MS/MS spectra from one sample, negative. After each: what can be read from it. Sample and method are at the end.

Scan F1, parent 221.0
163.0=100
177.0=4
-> Best ion formula, uncertain: C8H5Cl2O3-. What was isolated is the M+2 isotope of that ion. Observed at 1614 s. Collision energy 35.

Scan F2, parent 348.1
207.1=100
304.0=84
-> Best ion formula, uncertain: C16H18N3O4S-. This scan alone may not settle the call. Observed at 1619 s. Collision energy 35.

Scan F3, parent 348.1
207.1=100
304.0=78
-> Tentatively Ampicillin, CC1(C)SC2C(NC(=O)C(N)c3ccccc3)C(=O)N2C1C(=O)O or a related isomer (C16H19N3O4S, [M-H]-). This scan alone may not settle the call. Confidence 0.68. Observed at 1615 s. Collision energy 35.
Ranked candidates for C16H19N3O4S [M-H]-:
  Ampicillin, CC1(C)SC2C(NC(=O)C(N)c3ccccc3)C(=O)N2C1C(=O)O: 0.68
  Penicillin T, CC1(C)SC2C(NC(=O)Cc3ccc(N)cc3)C(=O)N2C1C(=O)O: 0.03
  none of these: 0.29

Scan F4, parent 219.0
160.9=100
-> The ion is C8H5Cl2O3-. This scan alone may not settle the call. Observed at 1615 s. Collision energy 35.

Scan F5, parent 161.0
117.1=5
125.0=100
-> Best ion formula, uncertain: C6H3Cl2O-. Possibly formed in the source. Observed at 1614 s. Collision energy 35.

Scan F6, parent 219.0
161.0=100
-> Best ion formula, uncertain: C8H5Cl2O3-. This scan alone may not settle the call. Observed at 1619 s. Collision energy 35.

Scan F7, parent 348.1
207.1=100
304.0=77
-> Tentatively Ampicillin, CC1(C)SC2C(NC(=O)C(N)c3ccccc3)C(=O)N2C1C(=O)O or a related isomer (C16H19N3O4S, [M-H]-). This scan alone may not settle the call. Confidence 0.68. Observed at 1617 s. Collision energy 35.
Ranked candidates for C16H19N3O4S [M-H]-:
  Ampicillin, CC1(C)SC2C(NC(=O)C(N)c3ccccc3)C(=O)N2C1C(=O)O: 0.68
  Penicillin T, CC1(C)SC2C(NC(=O)Cc3ccc(N)cc3)C(=O)N2C1C(=O)O: 0.03
  none of these: 0.29

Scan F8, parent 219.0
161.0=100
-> Best ion formula, uncertain: C8H5Cl2O3-. Observed at 1617 s. Collision energy 35.

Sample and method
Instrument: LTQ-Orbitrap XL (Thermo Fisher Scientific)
This injection: blank or medium control
Data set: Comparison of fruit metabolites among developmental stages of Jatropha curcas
